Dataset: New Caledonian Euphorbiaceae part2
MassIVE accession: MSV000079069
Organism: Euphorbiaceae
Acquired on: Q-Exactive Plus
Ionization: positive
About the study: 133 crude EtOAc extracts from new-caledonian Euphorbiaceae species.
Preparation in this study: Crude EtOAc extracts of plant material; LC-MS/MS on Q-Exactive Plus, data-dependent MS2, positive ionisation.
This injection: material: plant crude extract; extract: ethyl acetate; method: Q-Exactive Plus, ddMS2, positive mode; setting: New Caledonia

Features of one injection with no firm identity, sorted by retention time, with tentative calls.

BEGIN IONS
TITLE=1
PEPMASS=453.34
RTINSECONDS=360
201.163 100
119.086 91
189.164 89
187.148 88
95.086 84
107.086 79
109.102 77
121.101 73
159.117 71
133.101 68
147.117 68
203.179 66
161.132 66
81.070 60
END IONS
Small ions: 161.132 C12H17+, 159.117 C12H15+, 147.117 C11H15+, 119.086 C9H11+, 109.102 C8H13+, 107.086 C8H11+, 95.086 C7H11+, 81.070 C6H9+.

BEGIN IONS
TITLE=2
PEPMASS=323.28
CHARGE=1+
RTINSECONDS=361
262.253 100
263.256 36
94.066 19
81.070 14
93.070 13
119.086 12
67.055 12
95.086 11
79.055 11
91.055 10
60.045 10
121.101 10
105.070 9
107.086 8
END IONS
Small ions: 119.086 C9H11+, 107.086 C8H11+, 105.070 C8H9+, 95.086 C7H11+, 94.066 C6H8N+, 93.070 C7H9+, 91.055 C7H7+, 81.070 C6H9+, 79.055 C6H7+, 67.055 C5H7+, 60.045 C2H6NO+.

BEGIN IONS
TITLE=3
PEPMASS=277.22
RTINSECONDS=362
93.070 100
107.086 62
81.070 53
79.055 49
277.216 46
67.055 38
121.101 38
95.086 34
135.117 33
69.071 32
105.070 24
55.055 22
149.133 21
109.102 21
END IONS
Small ions: 69.071 C5H9+, 67.055 C5H7+, 55.055 C4H7+.
